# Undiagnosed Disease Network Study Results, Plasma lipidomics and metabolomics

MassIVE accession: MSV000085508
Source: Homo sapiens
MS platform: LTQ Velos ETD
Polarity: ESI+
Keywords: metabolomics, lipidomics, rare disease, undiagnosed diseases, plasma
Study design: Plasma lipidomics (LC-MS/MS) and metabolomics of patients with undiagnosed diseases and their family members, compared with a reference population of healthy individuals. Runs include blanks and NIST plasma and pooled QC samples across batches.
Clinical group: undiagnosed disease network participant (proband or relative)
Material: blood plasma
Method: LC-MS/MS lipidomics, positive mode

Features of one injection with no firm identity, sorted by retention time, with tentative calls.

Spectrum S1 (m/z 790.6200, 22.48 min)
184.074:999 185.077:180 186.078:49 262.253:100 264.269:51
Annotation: A weak lead: PC 36:1, C44H86NO8P, [M+H]+. The selected precursor is its M+2 isotope peak.

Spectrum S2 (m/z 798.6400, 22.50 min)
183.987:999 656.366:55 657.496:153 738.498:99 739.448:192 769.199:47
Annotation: Tentative composition C46H89NO7P+. This scan alone may not settle the call.

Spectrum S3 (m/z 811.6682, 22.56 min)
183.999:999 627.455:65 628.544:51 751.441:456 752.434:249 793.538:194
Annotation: Tentative composition C47H92N2O6P+. This scan alone may not settle the call.

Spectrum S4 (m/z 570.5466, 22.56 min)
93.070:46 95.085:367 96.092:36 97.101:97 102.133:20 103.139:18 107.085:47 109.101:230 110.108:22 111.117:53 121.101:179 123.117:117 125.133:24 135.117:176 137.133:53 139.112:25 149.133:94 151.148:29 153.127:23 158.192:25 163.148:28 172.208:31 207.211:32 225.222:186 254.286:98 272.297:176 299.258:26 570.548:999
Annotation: Tentative formulas, best first: C35H72NO4+ 0.55. Under C35H72NO4+: fragment formulas: 299.258 C18H35O3+, 225.222 C15H29O+, 207.211 C15H27+, 163.148 C12H19+, 153.127 C10H17O+, 151.148 C11H19+, 149.133 C11H17+, 139.112 C9H15O+, 137.133 C10H17+, 135.117 C10H15+, 125.133 C9H17+, 123.117 C9H15+, 121.101 C9H13+, 111.117 C8H15+, 109.101 C8H13+, 107.085 C8H11+, 97.101 C7H13+, 95.085 C7H11+, 93.070 C7H9+. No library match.

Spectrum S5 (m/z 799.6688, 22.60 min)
184.017:999[C7H7NO3P+] 185.022:74 781.628:132 782.642:112[C46H89NO6P+]
Annotation: Likely the lipid SM 41:2;O2 (C46H91N2O6P, [M+H]+). This scan alone may not settle the call.

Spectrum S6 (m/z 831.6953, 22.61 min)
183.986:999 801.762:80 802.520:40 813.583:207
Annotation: Tentative composition C47H96N2O7P+. This scan alone may not settle the call.

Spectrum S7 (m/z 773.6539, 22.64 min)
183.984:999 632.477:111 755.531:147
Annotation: Tentative composition C44H90N2O6P+. This scan alone may not settle the call. Much of the strong signal is not assigned to this ion.

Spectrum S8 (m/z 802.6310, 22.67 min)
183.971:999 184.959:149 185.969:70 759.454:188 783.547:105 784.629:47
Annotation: Tentative composition C45H89NO8P+. This scan alone may not settle the call. Much of the strong signal is not assigned to this ion.

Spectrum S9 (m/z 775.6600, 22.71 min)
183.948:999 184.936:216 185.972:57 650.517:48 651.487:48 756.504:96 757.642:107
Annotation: Tentative composition C44H90N2O6P+. The selected precursor is its M+2 isotope peak.

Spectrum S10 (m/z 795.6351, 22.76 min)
146.982:138[C2H5NaO4P+] 184.074:44 612.570:999 613.574:157 736.563:453[C41H80NNaO6P+] 737.566:79
Annotation: C44H89N2NaO6P+; most likely C44H89N2O6P as [M+Na]+. No structure assigned.

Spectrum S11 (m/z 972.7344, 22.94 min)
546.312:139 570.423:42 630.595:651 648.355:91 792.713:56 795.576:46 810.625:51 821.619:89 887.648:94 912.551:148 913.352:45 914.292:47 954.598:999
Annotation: Tentative composition C54H102NO13+. This scan alone may not settle the call.

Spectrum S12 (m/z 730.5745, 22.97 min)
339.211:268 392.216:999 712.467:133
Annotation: The ion is C41H81NO7P+. This scan alone may not settle the call.

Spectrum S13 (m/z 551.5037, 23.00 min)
95.085:316[C7H11+] 97.101:100[C7H13+] 109.101:230[C8H13+] 111.117:37[C8H15+] 123.117:146[C9H15+] 125.133:25[C9H17+] 137.133:73[C10H17+] 151.148:34[C11H19+] 165.164:20[C12H21+] 221.227:42[C16H29+] 239.237:246[C16H31O+] 551.504:999[precursor]
Annotation: The ion is C35H67O4+.

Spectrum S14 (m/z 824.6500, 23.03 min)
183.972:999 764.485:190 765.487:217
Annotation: Tentative composition C48H91NO7P+. This scan alone may not settle the call. Much of the strong signal is not assigned to this ion.

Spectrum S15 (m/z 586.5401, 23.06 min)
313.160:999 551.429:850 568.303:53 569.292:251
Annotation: Tentative composition C35H72NO5+. Much of the strong signal is not assigned to this ion.

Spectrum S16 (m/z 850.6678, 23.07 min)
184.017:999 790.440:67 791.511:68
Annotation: The ion is C50H93NO7P+. This scan alone may not settle the call.

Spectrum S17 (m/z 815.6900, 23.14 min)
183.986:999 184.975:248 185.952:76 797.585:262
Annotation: Tentative composition C47H94N2O6P+. The selected precursor is its M+2 isotope peak.

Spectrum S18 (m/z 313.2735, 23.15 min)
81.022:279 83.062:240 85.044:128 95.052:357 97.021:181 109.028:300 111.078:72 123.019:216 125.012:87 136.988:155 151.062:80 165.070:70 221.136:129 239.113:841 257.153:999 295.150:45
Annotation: The ion is C19H37O3+. This scan alone may not settle the call. Much of the strong signal is not assigned to this ion.

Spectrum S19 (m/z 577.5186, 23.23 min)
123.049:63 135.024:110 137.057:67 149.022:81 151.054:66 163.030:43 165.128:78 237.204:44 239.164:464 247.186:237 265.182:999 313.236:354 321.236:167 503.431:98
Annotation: The ion is C37H69O4+. This scan alone may not settle the call.
